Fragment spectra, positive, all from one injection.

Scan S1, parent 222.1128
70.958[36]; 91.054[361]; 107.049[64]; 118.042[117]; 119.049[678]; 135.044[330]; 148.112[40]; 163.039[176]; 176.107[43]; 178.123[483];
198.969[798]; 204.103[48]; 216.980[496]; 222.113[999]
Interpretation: The ion is C12H16NO3+. Eluted at 0.5 min.
Annotated peaks: m/z 222.113 C12H16NO3+ (precursor); m/z 204.103 C12H14NO2+ (loss of H2O); m/z 178.123 C11H16NO+ (loss of CO2); m/z 176.107 C11H14NO+ (loss of CH2O2); m/z 163.039 C9H7O3+ (loss of C3H9N); m/z 148.112 C10H14N+ (loss of C2H2O3); m/z 135.044 C8H7O2+ (loss of C4H9NO); m/z 119.049 C8H7O+ (loss of C4H9NO2); m/z 118.042 C8H6O+•; m/z 107.049 C7H7O+ (loss of C5H9NO2); m/z 91.054 C7H7+ (loss of C5H9NO3)

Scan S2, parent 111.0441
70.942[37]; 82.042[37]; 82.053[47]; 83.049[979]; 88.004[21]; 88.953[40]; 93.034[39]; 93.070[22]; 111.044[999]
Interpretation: C6H7O2+; most likely C6H6O2 as [M+H]+. No structure assigned. Eluted at 0.6 min.
Structure candidates for C6H6O2 [M+H]+, most likely first: Hydroquinone, Oc1ccc(O)cc1 0.09; Resorcinol, Oc1cccc(O)c1 0.06; Catechol, Oc1ccccc1O 0.06; 5-Methylfurfural, Cc1ccc(C=O)o1 0.04; not listed 0.75
Annotated peaks: m/z 111.044 C6H7O2+ (precursor); m/z 83.049 C5H7O+ (loss of CO)

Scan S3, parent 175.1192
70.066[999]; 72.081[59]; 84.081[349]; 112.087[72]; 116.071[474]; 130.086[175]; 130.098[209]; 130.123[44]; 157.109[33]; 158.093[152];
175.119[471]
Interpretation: [M+H]+ of C6H14N4O2, probably Arginine, NC(N)=NCCCC(N)C(=O)O. Class: Carboxylic acids and derivatives. Eluted at 0.9 min.
Structure candidates for C6H14N4O2 [M+H]+, most likely first: Arginine, NC(N)=NCCCC(N)C(=O)O 0.82; not listed 0.18
Annotated peaks: m/z 175.119 C6H15N4O2+ (precursor); m/z 158.093 C6H12N3O2+ (loss of NH3); m/z 130.098 C5H12N3O+ (loss of CH3NO); m/z 116.071 C5H10NO2+ from *CCCC(N)C(=O)O; m/z 112.087 C5H10N3+ (loss of CH5NO2); m/z 84.081 C5H10N+ (loss of CH5N3O2); m/z 72.081 C4H10N+ (loss of C2H5N3O2); m/z 70.066 C4H8N+ (loss of C2H7N3O2)

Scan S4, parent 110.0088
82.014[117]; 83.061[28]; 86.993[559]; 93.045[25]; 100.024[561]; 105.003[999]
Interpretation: Likely magnesium adduct ion: MgC3H4NO2+. Eluted at 0.9 min.

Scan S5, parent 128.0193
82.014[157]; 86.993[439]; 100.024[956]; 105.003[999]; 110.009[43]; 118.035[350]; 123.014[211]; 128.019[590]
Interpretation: Likely magnesium adduct ion: MgC3H6NO3+. Eluted at 0.9 min.

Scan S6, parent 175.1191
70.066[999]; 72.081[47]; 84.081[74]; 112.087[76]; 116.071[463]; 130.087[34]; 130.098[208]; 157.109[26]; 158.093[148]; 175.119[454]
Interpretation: [M+H]+ of C6H14N4O2, probably Arginine, NC(N)=NCCCC(N)C(=O)O. Class: Carboxylic acids and derivatives. Eluted at 1.0 min.
Structure candidates for C6H14N4O2 [M+H]+, most likely first: Arginine, NC(N)=NCCCC(N)C(=O)O 0.84; not listed 0.16
Annotated peaks: m/z 175.119 C6H15N4O2+ (precursor); m/z 158.093 C6H12N3O2+ (loss of NH3); m/z 130.098 C5H12N3O+ (loss of CH3NO); m/z 116.071 C5H10NO2+ from *CCCC(N)C(=O)O; m/z 112.087 C5H10N3+ (loss of CH5NO2); m/z 84.081 C5H10N+ (loss of CH5N3O2); m/z 72.081 C4H10N+ (loss of C2H5N3O2); m/z 70.066 C4H8N+ (loss of C2H7N3O2)

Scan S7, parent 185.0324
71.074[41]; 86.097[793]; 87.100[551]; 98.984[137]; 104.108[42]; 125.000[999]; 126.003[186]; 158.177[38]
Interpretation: Tentative composition C5H10KN2O3+. This ion alone may not settle the call. Eluted at 1.1 min.

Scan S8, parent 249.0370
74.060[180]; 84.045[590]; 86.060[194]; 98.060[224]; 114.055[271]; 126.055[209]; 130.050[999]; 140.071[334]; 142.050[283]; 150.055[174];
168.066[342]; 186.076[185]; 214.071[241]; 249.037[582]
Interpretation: Tentative composition C10H10NaO6+. This ion alone may not settle the call. Much of the strong signal is not assigned to this ion. Eluted at 1.1 min.

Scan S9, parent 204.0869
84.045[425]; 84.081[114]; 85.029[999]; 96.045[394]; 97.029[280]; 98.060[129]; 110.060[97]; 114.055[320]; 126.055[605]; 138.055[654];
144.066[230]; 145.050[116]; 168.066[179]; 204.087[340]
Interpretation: Tentatively N-acetylglucosamine, CC(=O)NC1C(O)OC(CO)C(O)C1O (C8H15NO6, [M+H-H2O]+). Class: Organooxygen compounds. Eluted at 1.2 min.
Structure candidates, most likely first: N-acetylglucosamine, CC(=O)NC1C(O)OC(CO)C(O)C1O as [M+H-H2O]+ 0.56; N-Acetyl-glucopyranosylamine, CC(=O)NC1OC(CO)C(O)C(O)C1O as [M+H-H2O]+ 0.09; CC1=NC2C(O1)OC(CO)C(O)C2O as [M+H]+ 0.03; not listed 0.32
Annotated peaks: m/z 204.087 C8H14NO5+ (precursor); m/z 168.066 C8H10NO3+ (loss of 2 H2O); m/z 145.050 C6H9O4+ (loss of C2H5NO); m/z 144.066 C6H10NO3+ (loss of C2H4O2); m/z 138.055 C7H8NO2+ (loss of CH6O3); m/z 126.055 C6H8NO2+ (loss of C2H6O3); m/z 114.055 C5H8NO2+ (loss of C3H6O3); m/z 110.060 C6H8NO+ (loss of C2H6O4); m/z 98.060 C5H8NO+ (loss of C3H6O4); m/z 97.029 C5H5O2+ (loss of C3H9NO3); m/z 96.045 C5H6NO+ (loss of C3H8O4); m/z 85.029 C4H5O2+ (loss of C4H9NO3); m/z 84.081 C5H10N+ (loss of C3H4O5); m/z 84.045 C4H6NO+ (loss of C4H8O4)

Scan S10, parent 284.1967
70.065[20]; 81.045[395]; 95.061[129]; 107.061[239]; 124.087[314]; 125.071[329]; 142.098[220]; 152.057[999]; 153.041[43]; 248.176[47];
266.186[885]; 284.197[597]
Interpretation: C14H26N3O3+; most likely C14H25N3O3 as [M+H]+. No structure assigned. This scan alone may not settle the call. Eluted at 1.2 min.
Annotated peaks: m/z 284.197 C14H26N3O3+ (precursor); m/z 266.186 C14H24N3O2+ (loss of H2O); m/z 248.176 C14H22N3O+ (loss of 2 H2O); m/z 142.098 C6H12N3O+ (loss of C8H14O2); m/z 125.071 C6H9N2O+ (loss of C8H17NO2); m/z 124.087 C6H10N3+ (loss of C8H16O3); m/z 107.061 C6H7N2+ (loss of C8H19NO3); m/z 95.061 C5H7N2+ (loss of C9H19NO3); m/z 81.045 C4H5N2+

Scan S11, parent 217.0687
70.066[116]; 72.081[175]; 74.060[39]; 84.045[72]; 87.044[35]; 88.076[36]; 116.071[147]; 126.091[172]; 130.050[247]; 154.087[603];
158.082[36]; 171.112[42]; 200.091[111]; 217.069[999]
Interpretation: By mass alone: 87.044 C4H7O2+, 84.045 C4H6NO+, 74.060 C3H8NO+, 70.066 C4H8N+. Eluted at 1.3 min.

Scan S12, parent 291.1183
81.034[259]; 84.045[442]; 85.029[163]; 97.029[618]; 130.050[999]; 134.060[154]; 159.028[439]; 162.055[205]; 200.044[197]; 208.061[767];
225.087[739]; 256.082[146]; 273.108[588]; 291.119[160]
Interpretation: C11H19N2O7+; most likely C11H18N2O7 as [M+H]+. No structure assigned. Class: Carboxylic acids and derivatives. Eluted at 1.3 min.
Structure candidates, most likely first: Chrysopine, NC(=O)CCC1NCC2(OCC(O)C(O)C2O)OC1=O as [M+H]+ 0.25; NC(=O)CCC(NCC(=O)C(O)C(O)C(O)CO)C(=O)O as [M+H-H2O]+ 0.21; not listed 0.54
Annotated peaks: m/z 291.119 C11H19N2O7+ (precursor); m/z 273.108 C11H17N2O6+ (loss of H2O); m/z 256.082 C11H14NO6+ (loss of H2O + NH3); m/z 225.087 C10H13N2O4+ (loss of CH6O3); m/z 208.061 C10H10NO4+ (loss of CH9NO3); m/z 162.055 C9H8NO2+ (loss of C2H11NO5); m/z 134.060 C8H8NO+ (loss of C3H11NO6); m/z 130.050 C5H8NO3+ (loss of C6H11NO4); m/z 97.029 C5H5O2+ (loss of C6H14N2O5); m/z 85.029 C4H5O2+; m/z 84.045 C4H6NO+; m/z 81.034 C5H5O+

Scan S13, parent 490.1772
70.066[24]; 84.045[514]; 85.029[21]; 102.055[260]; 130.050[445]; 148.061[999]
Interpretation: Likely magnesium adduct ion: MgC17H30N4O11+. Eluted at 1.3 min.

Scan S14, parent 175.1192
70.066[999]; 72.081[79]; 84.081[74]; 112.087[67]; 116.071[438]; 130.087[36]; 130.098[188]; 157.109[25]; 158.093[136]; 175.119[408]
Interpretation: [M+H]+ of C6H14N4O2, probably Arginine, NC(N)=NCCCC(N)C(=O)O. Class: Carboxylic acids and derivatives. Eluted at 1.3 min.
Structure candidates for C6H14N4O2 [M+H]+, most likely first: Arginine, NC(N)=NCCCC(N)C(=O)O 0.84; not listed 0.16
Annotated peaks: m/z 175.119 C6H15N4O2+ (precursor); m/z 158.093 C6H12N3O2+ (loss of NH3); m/z 130.098 C5H12N3O+ (loss of CH3NO); m/z 116.071 C5H10NO2+ from *CCCC(N)C(=O)O; m/z 112.087 C5H10N3+ (loss of CH5NO2); m/z 84.081 C5H10N+ (loss of CH5N3O2); m/z 72.081 C4H10N+ (loss of C2H5N3O2); m/z 70.066 C4H8N+ (loss of C2H7N3O2)

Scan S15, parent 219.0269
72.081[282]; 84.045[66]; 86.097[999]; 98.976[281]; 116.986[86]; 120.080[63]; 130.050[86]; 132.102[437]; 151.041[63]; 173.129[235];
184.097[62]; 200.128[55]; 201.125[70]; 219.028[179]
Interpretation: By mass alone: 130.050 C5H8NO3+, 84.045 C4H6NO+. Eluted at 1.3 min.

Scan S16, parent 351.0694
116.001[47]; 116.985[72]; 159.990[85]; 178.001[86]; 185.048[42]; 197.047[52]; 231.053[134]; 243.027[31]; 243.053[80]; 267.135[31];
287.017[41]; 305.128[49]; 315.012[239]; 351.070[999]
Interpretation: Likely metal adduct ion. Eluted at 1.4 min.

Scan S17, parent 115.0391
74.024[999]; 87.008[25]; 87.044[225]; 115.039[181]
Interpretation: C5H7O3+; most likely C5H6O3 as [M+H]+. No structure assigned. Much of the strong signal is not assigned to this ion. Eluted at 1.5 min.

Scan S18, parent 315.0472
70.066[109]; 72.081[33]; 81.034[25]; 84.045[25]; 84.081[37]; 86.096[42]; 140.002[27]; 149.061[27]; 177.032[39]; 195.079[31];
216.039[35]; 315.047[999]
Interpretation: By mass alone: 86.096 C5H12N+, 84.081 C5H10N+, 84.045 C4H6NO+, 81.034 C5H5O+, 72.081 C4H10N+, 70.066 C4H8N+. Eluted at 1.5 min.

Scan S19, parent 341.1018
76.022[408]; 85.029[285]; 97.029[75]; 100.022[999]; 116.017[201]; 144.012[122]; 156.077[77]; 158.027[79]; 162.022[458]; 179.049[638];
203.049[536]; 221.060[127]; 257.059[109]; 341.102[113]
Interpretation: C11H21N2O8S+; most likely C11H20N2O8S as [M+H]+. No structure assigned. Class: Carboxylic acids and derivatives. Eluted at 1.7 min.
Annotated peaks: m/z 341.102 C11H21N2O8S+ (precursor); m/z 257.059 C10H13N2O4S+ (loss of CH8O4); m/z 221.060 C7H13N2O4S+ (loss of C4H8O4); m/z 203.049 C7H11N2O3S+ (loss of C4H10O5); m/z 179.049 C5H11N2O3S+ (loss of C6H10O5); m/z 162.022 C5H8NO3S+ (loss of C6H13NO5); m/z 158.027 C6H8NO2S+ (loss of C5H13NO6); m/z 144.012 C5H6NO2S+ (loss of C6H15NO6); m/z 116.017 C4H6NOS+; m/z 100.022 C4H6NS+; m/z 97.029 C5H5O2+; m/z 85.029 C4H5O2+; m/z 76.022 C2H6NS+

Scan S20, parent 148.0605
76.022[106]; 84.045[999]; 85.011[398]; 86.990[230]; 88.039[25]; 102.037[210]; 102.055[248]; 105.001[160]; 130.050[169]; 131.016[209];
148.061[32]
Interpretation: [M+H]+ of C5H9NO4, probably glutamic acid, NC(CCC(=O)O)C(=O)O. Class: Carboxylic acids and derivatives. Eluted at 1.7 min.
Structure candidates for C5H9NO4 [M+H]+, most likely first: glutamic acid, NC(CCC(=O)O)C(=O)O 0.72; 4-amino-4-formyloxybutanoic acid, NC(CCC(=O)O)OC=O 0.03; 3-hydroxypropionyl glycine, O=C(O)CNC(=O)CCO (in silico) 0.03; not listed 0.22
Annotated peaks: m/z 148.061 C5H10NO4+ (precursor); m/z 130.050 C5H8NO3+ (loss of H2O); m/z 102.055 C4H8NO2+ (loss of CH2O2); m/z 84.045 C4H6NO+ (loss of CH2O2 + H2O)

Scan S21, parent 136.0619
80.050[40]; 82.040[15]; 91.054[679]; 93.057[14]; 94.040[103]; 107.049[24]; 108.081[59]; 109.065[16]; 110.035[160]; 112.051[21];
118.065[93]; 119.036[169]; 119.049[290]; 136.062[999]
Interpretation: The ion is C5H6N5+. Eluted at 1.8 min.

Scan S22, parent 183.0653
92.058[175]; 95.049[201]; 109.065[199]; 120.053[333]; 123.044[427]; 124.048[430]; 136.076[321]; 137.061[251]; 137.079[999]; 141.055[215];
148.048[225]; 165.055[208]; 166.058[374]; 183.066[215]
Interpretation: C9H11O4+; most likely C9H10O4 as [M+H]+. No structure assigned. Much of the strong signal is not assigned to this ion. Eluted at 1.9 min.

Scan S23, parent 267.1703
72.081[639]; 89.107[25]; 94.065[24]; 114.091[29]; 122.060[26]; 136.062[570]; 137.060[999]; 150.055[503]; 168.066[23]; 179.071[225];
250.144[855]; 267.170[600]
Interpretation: Tentatively COc1cc(CCC(=O)NCCCCN)ccc1O or a related isomer (C14H22N2O3, [M+H]+). Class: Phenols. Eluted at 1.9 min.
Structure candidates for C14H22N2O3 [M+H]+, most likely first: COc1cc(CCC(=O)NCCCCN)ccc1O 0.44; not listed 0.56
Annotated peaks: m/z 267.170 C14H23N2O3+ (precursor); m/z 250.144 C14H20NO3+ (loss of NH3); m/z 179.071 C10H11O3+ (loss of C4H12N2); m/z 150.055 C8H8NO2+ (loss of C6H15NO); m/z 137.060 C8H9O2+ (loss of C6H14N2O); m/z 72.081 C4H10N+ (loss of C10H13NO3)

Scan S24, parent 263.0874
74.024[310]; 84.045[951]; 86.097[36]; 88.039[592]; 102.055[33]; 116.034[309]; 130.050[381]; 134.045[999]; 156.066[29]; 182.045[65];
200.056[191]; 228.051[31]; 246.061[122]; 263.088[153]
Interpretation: Tentatively Glutamylaspartate, NC(CCC(=O)NC(CC(=O)O)C(=O)O)C(=O)O (C9H14N2O7, [M+H]+). Class: Carboxylic acids and derivatives. Eluted at 1.9 min.
Structure candidates for C9H14N2O7 [M+H]+, most likely first: Glutamylaspartate, NC(CCC(=O)NC(CC(=O)O)C(=O)O)C(=O)O 0.67; not listed 0.33
Annotated peaks: m/z 263.088 C9H15N2O7+ (precursor); m/z 246.061 C9H12NO7+ (loss of NH3); m/z 200.056 C8H10NO5+ (loss of CH5NO2); m/z 182.045 C8H8NO4+ (loss of CH7NO3); m/z 134.045 C4H8NO4+ (loss of C5H7NO3); m/z 130.050 C5H8NO3+ (loss of C4H7NO4); m/z 116.034 C4H6NO3+ (loss of C5H9NO4); m/z 88.039 C3H6NO2+ (loss of C6H9NO5); m/z 84.045 C4H6NO+ (loss of C5H9NO6); m/z 74.024 C2H4NO2+ (loss of C7H11NO5)

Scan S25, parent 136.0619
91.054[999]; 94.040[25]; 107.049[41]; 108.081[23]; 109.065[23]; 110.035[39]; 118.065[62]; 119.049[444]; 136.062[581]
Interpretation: The ion is C5H6N5+. Much of the strong signal is not assigned to this ion. Eluted at 2.0 min.

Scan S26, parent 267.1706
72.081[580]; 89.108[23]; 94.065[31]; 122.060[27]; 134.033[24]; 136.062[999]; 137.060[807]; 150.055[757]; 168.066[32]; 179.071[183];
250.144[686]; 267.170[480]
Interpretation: The ion is C14H23N2O3+. Class: Phenols. Eluted at 2.1 min.
Annotated peaks: m/z 267.170 C14H23N2O3+ (precursor); m/z 250.144 C14H20NO3+ (loss of NH3); m/z 179.071 C10H11O3+ (loss of C4H12N2); m/z 150.055 C8H8NO2+ (loss of C6H15NO); m/z 137.060 C8H9O2+ (loss of C6H14N2O); m/z 72.081 C4H10N+ (loss of C10H13NO3)

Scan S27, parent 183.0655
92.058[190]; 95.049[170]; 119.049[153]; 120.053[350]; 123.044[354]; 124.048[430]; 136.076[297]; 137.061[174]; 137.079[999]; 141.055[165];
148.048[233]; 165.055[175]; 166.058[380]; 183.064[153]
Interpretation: C9H11O4+; most likely C9H10O4 as [M+H]+. No structure assigned. Much of the strong signal is not assigned to this ion. Eluted at 2.1 min.

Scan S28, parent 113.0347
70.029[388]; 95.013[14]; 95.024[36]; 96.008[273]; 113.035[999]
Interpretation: [M+H]+ of C4H4N2O2, probably Uracil, O=c1cc[nH]c(=O)[nH]1. Class: Diazines. Eluted at 2.1 min.
Structure candidates for C4H4N2O2 [M+H]+, most likely first: Uracil, O=c1cc[nH]c(=O)[nH]1 0.79; not listed 0.21
Annotated peaks: m/z 113.035 C4H5N2O2+ (precursor); m/z 96.008 C4H2NO2+ (loss of NH3); m/z 95.024 C4H3N2O+ (loss of H2O); m/z 70.029 C3H4NO+ (loss of HNCO)

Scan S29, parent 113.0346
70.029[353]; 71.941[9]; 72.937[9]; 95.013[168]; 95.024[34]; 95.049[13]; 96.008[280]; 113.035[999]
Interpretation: [M+H]+ of C4H4N2O2, probably Uracil, O=c1cc[nH]c(=O)[nH]1. Class: Diazines. Eluted at 2.3 min.
Structure candidates for C4H4N2O2 [M+H]+, most likely first: Uracil, O=c1cc[nH]c(=O)[nH]1 0.78; not listed 0.22
Annotated peaks: m/z 113.035 C4H5N2O2+ (precursor); m/z 96.008 C4H2NO2+ (loss of NH3); m/z 95.024 C4H3N2O+ (loss of H2O); m/z 70.029 C3H4NO+ (loss of HNCO)

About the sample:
Organism: Solanum lycopersicum
MS platform: Q Exactive
Material: Seed
Method: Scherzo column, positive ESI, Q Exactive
Extract: methanol-water (1:1)
Dataset: Tomato Endophyte Positive Mode
